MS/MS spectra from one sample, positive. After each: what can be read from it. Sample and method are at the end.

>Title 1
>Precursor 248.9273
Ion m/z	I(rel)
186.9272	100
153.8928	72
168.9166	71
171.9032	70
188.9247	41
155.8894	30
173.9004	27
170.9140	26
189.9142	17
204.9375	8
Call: Likely inorganic or metal-containing ion. Estimated probability 0.80. RT 684 s.

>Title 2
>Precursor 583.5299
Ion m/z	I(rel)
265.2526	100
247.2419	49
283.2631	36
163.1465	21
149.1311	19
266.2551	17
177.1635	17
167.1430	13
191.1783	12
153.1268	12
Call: Tentatively 12-(12-hydroxyoctadecanoyloxy)octadecanoic acid, CCCCCCC(O)CCCCCCCCCCC(=O)OC(CCCCCC)CCCCCCCCCCC(=O)O or a related isomer (C36H70O5, [M+H]+). Likely class: Fatty Acyls. Estimated probability 0.52. RT 410 s.
Peaks:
  167.1430 = C11H19O+
  191.1783 = C14H23+
  247.2419 = C18H31+
  265.2526 = C18H33O+
  283.2631 = C18H35O2+
Structure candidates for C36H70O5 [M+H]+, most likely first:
  0.23 12-(12-hydroxyoctadecanoyloxy)octadecanoic acid, CCCCCCC(O)CCCCCCCCCCC(=O)OC(CCCCCC)CCCCCCCCCCC(=O)O
  0.08 12-(7-hydroxyoctadecanoyloxy)octadecanoic acid, CCCCCCCCCCCC(O)CCCCCC(=O)OC(CCCCCC)CCCCCCCCCCC(=O)O
  0.08 2-(12-hydroxyoctadecanoyloxy)octadecanoic acid, CCCCCCCCCCCCCCCCC(OC(=O)CCCCCCCCCCC(O)CCCCCC)C(=O)O
  0.04 2-(18-hydroxyoctadecanoyloxy)octadecanoic acid, CCCCCCCCCCCCCCCCC(OC(=O)CCCCCCCCCCCCCCCCCO)C(=O)O
  0.57 not listed

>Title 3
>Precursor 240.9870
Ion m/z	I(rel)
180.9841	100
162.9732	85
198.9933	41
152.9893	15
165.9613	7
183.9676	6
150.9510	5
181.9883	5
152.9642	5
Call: Likely inorganic or metal-containing ion. Estimated probability 0.80. RT 673 s.

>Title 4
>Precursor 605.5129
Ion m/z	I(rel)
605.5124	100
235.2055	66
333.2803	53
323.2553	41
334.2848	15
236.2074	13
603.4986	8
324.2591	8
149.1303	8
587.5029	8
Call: Tentatively 12-(12-hydroxyoctadecanoyloxy)octadecanoic acid, CCCCCCC(O)CCCCCCCCCCC(=O)OC(CCCCCC)CCCCCCCCCCC(=O)O or a related isomer (C36H70O5, [M+Na]+). Likely class: Fatty Acyls. Another ion of the same compound would help confirm this. Estimated probability 0.50. RT 417 s.
Peaks:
  235.2055 = C16H27O+
  323.2553 = C18H36NaO3+
  605.5124 = C36H70NaO5+ precursor

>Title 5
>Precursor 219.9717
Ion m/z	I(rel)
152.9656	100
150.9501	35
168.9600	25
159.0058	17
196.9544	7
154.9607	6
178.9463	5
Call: Likely inorganic or metal-containing ion. Estimated probability 0.80. RT 680 s.

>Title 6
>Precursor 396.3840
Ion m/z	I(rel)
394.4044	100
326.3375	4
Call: Best ion formula, uncertain: C25H50NO2+. This scan alone may not settle the call. Some main peaks are unassigned, so the spectrum may be mixed. RT 419 s.

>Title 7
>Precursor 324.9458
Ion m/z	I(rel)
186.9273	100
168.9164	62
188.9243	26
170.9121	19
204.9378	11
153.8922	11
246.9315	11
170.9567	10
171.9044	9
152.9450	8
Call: Likely inorganic or metal-containing ion. Estimated probability 0.80. RT 683 s.

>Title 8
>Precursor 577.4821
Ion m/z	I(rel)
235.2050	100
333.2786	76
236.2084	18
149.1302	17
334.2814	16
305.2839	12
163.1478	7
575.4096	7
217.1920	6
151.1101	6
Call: Best ion formula, uncertain: C36H65O5+. Estimated probability 0.79. RT 423 s.
Peaks:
  235.2050 = C16H27O+
  305.2839 = C21H37O+

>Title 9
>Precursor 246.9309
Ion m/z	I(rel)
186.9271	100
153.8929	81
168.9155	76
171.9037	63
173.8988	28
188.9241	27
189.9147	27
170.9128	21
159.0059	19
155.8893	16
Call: Likely inorganic or metal-containing ion. Estimated probability 0.80. RT 696 s.

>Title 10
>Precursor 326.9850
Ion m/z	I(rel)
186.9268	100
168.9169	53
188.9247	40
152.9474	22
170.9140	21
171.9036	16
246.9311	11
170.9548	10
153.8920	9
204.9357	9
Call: Likely inorganic or metal-containing ion. Estimated probability 0.80. RT 689 s.

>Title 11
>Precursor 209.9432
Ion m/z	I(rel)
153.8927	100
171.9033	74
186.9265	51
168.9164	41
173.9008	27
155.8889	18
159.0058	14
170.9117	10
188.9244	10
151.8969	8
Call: Likely inorganic or metal-containing ion. Estimated probability 0.80. RT 682 s.

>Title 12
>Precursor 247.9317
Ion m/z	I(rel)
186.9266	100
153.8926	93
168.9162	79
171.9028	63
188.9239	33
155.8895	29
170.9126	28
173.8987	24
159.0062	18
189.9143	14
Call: Likely inorganic or metal-containing ion. Estimated probability 0.80. RT 703 s.

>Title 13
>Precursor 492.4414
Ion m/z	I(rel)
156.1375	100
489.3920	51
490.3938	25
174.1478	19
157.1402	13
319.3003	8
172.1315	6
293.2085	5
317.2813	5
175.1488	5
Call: A weak lead: Cer 31:3;O2, C31H57NO3, [M+H]+. Estimated probability 0.58. RT 396 s.
Peaks:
  156.1375 = C9H18NO+
  174.1478 = C9H20NO2+
  319.3003 = C22H39O+ (C9H19NO2 lost)

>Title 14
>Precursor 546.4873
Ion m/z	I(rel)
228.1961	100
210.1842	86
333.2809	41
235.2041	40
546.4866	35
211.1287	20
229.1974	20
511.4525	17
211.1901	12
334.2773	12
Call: Best ion formula, uncertain: C35H64NO3+. Estimated probability 0.61. RT 420 s.
Peaks:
  210.1842 = C13H24NO+
  228.1961 = C13H26NO2+
  235.2041 = C16H27O+
  546.4866 = C35H64NO3+ precursor

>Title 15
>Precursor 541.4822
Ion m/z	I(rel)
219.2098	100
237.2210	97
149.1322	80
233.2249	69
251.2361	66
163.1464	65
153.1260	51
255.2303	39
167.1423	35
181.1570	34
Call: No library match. Formula candidates: C33H65O5+, score 0.79. Top candidate: [M+H]+ of C33H64O5. If C33H65O5+: assigned ions: 255.2303 C16H31O2+, 251.2361 C17H31O+, 237.2210 C16H29O+, 233.2249 C17H29+, 219.2098 C16H27+, 167.1423 C11H19O+. RT 407 s.

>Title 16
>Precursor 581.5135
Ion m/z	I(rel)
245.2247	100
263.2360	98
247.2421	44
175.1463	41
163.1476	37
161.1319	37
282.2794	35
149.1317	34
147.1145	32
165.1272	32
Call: Ion formula C36H69O5+; adduct and structure open. RT 399 s.

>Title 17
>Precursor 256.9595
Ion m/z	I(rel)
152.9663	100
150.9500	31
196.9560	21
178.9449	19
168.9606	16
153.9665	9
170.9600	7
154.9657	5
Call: Likely inorganic or metal-containing ion. Estimated probability 0.80. RT 673 s.

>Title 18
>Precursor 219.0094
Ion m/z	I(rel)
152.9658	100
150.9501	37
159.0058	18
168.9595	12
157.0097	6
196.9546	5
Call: Likely inorganic or metal-containing ion. Estimated probability 0.80. RT 682 s.

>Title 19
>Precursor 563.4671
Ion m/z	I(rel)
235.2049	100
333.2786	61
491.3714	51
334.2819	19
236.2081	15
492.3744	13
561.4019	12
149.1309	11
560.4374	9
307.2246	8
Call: Best ion formula, uncertain: C35H63O5+. Estimated probability 0.68. RT 398 s.
Peaks:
  235.2049 = C16H27O+
  491.3714 = C30H51O5+ (C5H12 lost)

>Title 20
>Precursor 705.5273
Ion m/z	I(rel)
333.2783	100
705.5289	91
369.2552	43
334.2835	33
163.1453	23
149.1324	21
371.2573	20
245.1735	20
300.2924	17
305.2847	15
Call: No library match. Formula: undetermined. RT 432 s.

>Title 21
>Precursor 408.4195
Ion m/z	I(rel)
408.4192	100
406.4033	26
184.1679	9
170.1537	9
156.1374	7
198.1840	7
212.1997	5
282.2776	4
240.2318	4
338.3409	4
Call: Tentatively CCCCCCCCC=CCCCCCCCCCCCC(=O)NCCCCC or a related isomer (C27H53NO, [M+H]+). Likely class: Fatty Acyls. Estimated probability 0.53. RT 407 s.
Peaks:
  156.1374 = C9H18NO+
  170.1537 = C10H20NO+
  198.1840 = C12H24NO+
  212.1997 = C13H26NO+ (C14H28 lost)
  240.2318 = C15H30NO+ (C12H24 lost)
  282.2776 = C18H36NO+ (C9H18 lost)
  338.3409 = C22H44NO+ (C5H10 lost)
  408.4192 = C27H54NO+ precursor
Structure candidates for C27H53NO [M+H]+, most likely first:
  0.53 CCCCCCCCC=CCCCCCCCCCCCC(=O)NCCCCC
  0.47 not listed

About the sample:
Mass spectrometer: maXis
Study design: Synthetic mixtures of acyl esters were made by esterification with fatty acids of different chain lengths and analysed by LC-MS/MS to create reference MS/MS spectra. These spectra support reverse metabolomics searches of public data. No biological comparison is designed.
Run type: standard
Method: LC-MS/MS, maXis Q-ToF, positive mode
Material: synthetic acyl ester mixture with fatty acid C22:2
Project: Synthetic mixtures of acyl esters
Keywords: acyl esters, lipid
